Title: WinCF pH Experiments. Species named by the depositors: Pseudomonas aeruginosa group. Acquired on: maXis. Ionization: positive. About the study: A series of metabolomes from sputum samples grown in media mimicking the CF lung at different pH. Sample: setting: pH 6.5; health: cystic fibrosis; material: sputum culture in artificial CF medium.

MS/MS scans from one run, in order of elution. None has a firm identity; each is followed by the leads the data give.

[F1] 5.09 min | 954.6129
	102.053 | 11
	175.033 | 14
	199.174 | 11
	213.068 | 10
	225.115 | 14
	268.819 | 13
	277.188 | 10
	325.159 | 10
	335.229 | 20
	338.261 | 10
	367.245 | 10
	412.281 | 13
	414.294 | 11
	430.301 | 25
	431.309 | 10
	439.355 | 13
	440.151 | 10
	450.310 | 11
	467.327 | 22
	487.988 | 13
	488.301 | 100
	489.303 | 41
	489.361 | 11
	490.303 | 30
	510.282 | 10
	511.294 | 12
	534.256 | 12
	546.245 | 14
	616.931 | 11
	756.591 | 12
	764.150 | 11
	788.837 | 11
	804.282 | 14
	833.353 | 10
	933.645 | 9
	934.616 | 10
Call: Tentative composition C52H86N2NaO12+. What was isolated is the M+1 isotope of that ion. (p = 0.82)

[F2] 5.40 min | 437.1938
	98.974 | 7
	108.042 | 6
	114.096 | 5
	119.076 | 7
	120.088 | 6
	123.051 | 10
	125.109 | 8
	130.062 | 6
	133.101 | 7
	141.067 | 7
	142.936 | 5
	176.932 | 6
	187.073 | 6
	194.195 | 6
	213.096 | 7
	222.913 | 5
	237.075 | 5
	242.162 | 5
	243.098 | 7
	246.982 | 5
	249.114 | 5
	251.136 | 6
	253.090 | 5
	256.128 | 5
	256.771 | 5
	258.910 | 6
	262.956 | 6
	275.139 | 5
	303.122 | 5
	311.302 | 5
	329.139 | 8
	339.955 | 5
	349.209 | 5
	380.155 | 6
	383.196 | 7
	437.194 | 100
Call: Tentative composition C24H30NaO6+. This scan alone may not settle the call.

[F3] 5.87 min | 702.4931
	79.051 | 7
	81.932 | 9
	89.056 | 9
	106.086 | 7 C4H12NO2+
	110.068 | 7
	118.086 | 11 C5H12NO2+
	132.105 | 10
	142.939 | 8
	184.081 | 11
	208.091 | 8
	229.159 | 7 C16H21O+
	268.262 | 7 C17H34NO+
	288.252 | 13 C16H34NO3+
	288.291 | 100 C17H38NO2+
	288.330 | 9
	289.142 | 8 C17H21O4+
	289.253 | 7 C20H33O+
	289.293 | 26
	290.300 | 8
	325.933 | 7
	340.296 | 8
	345.157 | 7
	351.103 | 9
	371.159 | 8
	437.202 | 9
	453.034 | 10
	453.188 | 9
	486.128 | 9
	501.958 | 7
	537.029 | 8
	579.905 | 8
	608.144 | 9
	612.194 | 10
	636.948 | 7
	639.298 | 7
	654.002 | 8
Call: Tentative composition C41H68NO8+. (p = 0.66)

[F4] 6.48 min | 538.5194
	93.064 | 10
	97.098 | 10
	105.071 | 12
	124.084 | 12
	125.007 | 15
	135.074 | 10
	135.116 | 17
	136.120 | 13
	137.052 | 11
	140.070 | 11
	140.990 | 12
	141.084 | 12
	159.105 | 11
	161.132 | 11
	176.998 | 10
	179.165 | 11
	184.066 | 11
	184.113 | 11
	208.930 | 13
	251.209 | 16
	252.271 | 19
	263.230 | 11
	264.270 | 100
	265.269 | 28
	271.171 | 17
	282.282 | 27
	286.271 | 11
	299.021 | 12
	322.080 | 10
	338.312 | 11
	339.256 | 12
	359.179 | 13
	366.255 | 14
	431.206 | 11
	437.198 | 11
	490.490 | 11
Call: The ion is C34H68NO3+. This scan alone may not settle the call. Much of the strong signal is not assigned to this ion.

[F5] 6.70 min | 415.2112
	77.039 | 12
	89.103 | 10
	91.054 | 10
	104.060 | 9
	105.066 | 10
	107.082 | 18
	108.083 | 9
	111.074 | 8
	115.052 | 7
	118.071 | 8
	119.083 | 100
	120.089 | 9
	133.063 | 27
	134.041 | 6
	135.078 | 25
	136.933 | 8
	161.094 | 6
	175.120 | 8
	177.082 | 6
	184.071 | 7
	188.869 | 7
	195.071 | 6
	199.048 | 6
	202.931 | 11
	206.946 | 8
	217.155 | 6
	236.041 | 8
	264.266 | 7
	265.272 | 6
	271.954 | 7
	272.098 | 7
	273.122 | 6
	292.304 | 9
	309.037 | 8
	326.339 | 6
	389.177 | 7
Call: Tentative composition C24H31O6+. Much of the strong signal is not assigned to this ion.

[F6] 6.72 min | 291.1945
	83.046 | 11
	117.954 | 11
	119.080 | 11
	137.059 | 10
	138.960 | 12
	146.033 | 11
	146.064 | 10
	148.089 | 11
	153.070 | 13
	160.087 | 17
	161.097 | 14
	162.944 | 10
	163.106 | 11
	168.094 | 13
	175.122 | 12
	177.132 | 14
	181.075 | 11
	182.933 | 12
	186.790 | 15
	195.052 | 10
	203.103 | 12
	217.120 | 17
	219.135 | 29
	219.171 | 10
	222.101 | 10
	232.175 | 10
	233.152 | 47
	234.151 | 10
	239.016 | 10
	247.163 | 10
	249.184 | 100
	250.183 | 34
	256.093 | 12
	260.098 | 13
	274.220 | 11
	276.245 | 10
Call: Tentative composition C18H27O3+. This scan alone may not settle the call. Much of the strong signal is not assigned to this ion.

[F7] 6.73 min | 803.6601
	85.096 | 7
	104.103 | 7
	126.053 | 9
	136.118 | 8
	162.077 | 10
	163.147 | 8 C12H19+
	184.072 | 100
	184.102 | 8
	186.072 | 7
	207.996 | 9
	224.016 | 9
	245.143 | 7
	263.126 | 11 C15H19O4+
	264.268 | 14 C18H34N+
	266.254 | 7
	313.223 | 9 C13H34N2O4P+
	314.086 | 8
	332.316 | 7 C19H42NO3+
	338.337 | 8
	339.283 | 12
	339.310 | 11
	370.256 | 7
	375.191 | 7
	476.269 | 12
	479.202 | 7
	485.282 | 8
	488.287 | 7
	489.289 | 8
	546.285 | 9
	547.286 | 8
	547.337 | 7
	590.246 | 12
	689.700 | 11
	750.605 | 9
	768.513 | 7
	785.646 | 9
Call: Ion C45H92N2O7P+, likely [M+H]+ of C45H91N2O7P; structure open. This scan alone may not settle the call. (p = 0.75)

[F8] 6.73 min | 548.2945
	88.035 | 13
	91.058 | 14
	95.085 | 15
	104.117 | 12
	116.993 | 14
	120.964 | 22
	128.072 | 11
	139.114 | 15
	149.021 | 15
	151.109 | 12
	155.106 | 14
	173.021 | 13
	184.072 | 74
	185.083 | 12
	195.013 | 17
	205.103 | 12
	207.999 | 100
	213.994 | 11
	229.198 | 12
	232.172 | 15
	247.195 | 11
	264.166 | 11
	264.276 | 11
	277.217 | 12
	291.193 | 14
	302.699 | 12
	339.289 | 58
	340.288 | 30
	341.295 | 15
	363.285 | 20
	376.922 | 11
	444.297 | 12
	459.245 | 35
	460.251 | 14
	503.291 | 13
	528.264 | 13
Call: Low-mass fragments fit 104.117 C4H14N3+, 95.085 C7H11+. Formula: undetermined. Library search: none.

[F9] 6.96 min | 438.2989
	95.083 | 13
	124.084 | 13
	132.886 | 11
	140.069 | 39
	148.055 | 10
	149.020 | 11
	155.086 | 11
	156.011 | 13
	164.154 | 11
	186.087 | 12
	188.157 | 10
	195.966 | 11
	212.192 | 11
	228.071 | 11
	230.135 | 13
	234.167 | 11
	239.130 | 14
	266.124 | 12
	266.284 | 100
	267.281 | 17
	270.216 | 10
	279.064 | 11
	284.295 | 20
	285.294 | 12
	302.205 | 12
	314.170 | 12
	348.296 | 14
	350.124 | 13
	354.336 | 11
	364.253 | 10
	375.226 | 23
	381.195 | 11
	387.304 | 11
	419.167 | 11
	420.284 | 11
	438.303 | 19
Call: Tentative composition C21H45NO6P+.

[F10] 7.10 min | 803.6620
	92.047 | 6
	101.071 | 6 C4H9N2O+
	133.088 | 5
	146.983 | 5 C4H4O4P+
	164.932 | 5
	178.851 | 6
	184.072 | 100
	184.107 | 6
	185.076 | 17
	198.050 | 6
	201.106 | 5
	252.282 | 5
	264.269 | 5 C18H34N+
	266.277 | 5
	282.091 | 5
	365.289 | 6
	394.256 | 6
	403.035 | 6
	404.225 | 5
	413.021 | 5
	415.270 | 5
	421.491 | 6
	427.170 | 6
	437.303 | 6
	443.109 | 6
	488.331 | 5
	527.281 | 6
	530.349 | 10
	538.141 | 5
	560.502 | 6
	561.498 | 5 C33H70O4P+
	602.576 | 6
	604.576 | 5 C36H79NO3P+ (C9H13NO4 lost)
	621.598 | 7 C44H77O+ (CH15N2O6P lost)
	661.594 | 6
	803.663 | 11 precursor
Call: Tentative composition C45H92N2O7P+.

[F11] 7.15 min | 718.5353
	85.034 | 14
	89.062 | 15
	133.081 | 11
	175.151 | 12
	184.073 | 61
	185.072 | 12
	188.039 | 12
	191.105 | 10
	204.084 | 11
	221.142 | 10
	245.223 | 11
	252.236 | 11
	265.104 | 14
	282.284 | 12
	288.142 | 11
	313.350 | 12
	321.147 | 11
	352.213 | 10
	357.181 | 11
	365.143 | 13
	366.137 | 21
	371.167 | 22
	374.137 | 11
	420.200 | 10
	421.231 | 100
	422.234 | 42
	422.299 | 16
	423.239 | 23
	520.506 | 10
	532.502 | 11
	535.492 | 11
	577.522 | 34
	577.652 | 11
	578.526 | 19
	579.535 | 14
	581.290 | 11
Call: Tentative composition C39H77NO8P+.

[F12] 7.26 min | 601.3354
	85.102 | 5 C6H13+
	95.083 | 10
	97.096 | 4
	99.080 | 5 C6H11O+
	109.024 | 10
	111.028 | 5 C2H7O5+
	123.120 | 5
	129.055 | 4 C6H9O3+
	134.089 | 4
	135.076 | 6
	151.143 | 5
	155.009 | 23
	155.035 | 5
	163.073 | 11
	174.027 | 4
	213.015 | 4 C5H10O7P+
	237.966 | 4
	261.044 | 5
	261.141 | 5
	267.722 | 4
	301.143 | 18
	317.063 | 4 C9H18O10P+
	317.243 | 5
	321.197 | 5
	323.179 | 6
	335.074 | 7 C9H20O11P+
	339.765 | 5
	341.304 | 100 C21H41O3+
	341.355 | 5
	342.308 | 24
	343.310 | 6
	345.091 | 4
	365.139 | 12
	366.139 | 7
	427.203 | 5
	461.274 | 5 C23H41O9+ (C4H13O3P lost)
Call: Likely the lipid LPI 18:0 (C27H53O12P, [M+H]+). (p = 0.74)

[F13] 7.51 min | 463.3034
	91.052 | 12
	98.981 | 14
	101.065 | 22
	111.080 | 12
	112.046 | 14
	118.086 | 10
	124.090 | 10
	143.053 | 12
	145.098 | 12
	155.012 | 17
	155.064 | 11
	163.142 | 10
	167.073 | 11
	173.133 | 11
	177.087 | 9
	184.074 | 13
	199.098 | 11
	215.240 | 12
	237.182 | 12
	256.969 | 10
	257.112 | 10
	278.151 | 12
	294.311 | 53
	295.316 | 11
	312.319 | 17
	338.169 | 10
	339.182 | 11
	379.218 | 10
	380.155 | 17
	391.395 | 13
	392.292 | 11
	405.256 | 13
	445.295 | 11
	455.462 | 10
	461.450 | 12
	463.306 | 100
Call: Low-mass fragments fit 173.133 C13H17+, 118.086 C5H12NO2+. Formula: undetermined. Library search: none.

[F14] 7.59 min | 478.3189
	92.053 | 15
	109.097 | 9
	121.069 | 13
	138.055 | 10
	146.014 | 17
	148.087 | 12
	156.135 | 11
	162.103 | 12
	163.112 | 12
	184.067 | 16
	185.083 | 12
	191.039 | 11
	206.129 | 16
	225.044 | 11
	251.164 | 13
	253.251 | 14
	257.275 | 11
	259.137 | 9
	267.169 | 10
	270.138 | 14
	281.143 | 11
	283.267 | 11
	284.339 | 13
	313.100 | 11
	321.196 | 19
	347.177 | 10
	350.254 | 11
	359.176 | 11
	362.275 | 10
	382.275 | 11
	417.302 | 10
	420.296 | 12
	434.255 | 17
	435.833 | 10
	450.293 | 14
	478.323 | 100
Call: Tentative composition C33H40N3+. This scan alone may not settle the call.

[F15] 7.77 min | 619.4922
	131.962 | 4
	144.065 | 5
	177.112 | 4
	184.079 | 6
	191.176 | 4
	197.134 | 5
	226.035 | 4
	229.036 | 6
	245.299 | 4
	256.052 | 5
	262.270 | 4
	264.269 | 5
	270.311 | 8
	274.086 | 4
	279.157 | 5 C16H23O4+
	281.193 | 5
	319.225 | 13 C20H31O3+
	321.200 | 6
	321.240 | 100 C20H33O3+
	321.315 | 6 C22H41O+
	322.241 | 26
	323.187 | 4
	323.243 | 8
	325.145 | 4
	335.248 | 6
	335.291 | 5
	340.286 | 5
	349.238 | 6 C21H33O4+
	350.268 | 5
	366.299 | 5
	367.306 | 4
	426.374 | 4
	454.169 | 4
	458.807 | 4
	468.764 | 4
	565.337 | 6
Call: Tentative composition C38H67O6+. This scan alone may not settle the call. (p = 0.80)

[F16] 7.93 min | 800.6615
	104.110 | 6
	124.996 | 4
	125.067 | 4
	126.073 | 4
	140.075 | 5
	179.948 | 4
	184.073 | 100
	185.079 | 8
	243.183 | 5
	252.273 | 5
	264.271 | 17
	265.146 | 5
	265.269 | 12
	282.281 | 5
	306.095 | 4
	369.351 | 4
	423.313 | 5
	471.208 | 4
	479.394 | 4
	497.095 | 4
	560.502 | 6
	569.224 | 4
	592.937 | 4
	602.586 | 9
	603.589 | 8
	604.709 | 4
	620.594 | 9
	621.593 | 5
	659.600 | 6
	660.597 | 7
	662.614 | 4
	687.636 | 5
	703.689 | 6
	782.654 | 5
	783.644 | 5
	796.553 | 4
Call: Formula: undetermined. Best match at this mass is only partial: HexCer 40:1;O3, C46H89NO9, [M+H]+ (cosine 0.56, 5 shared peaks).
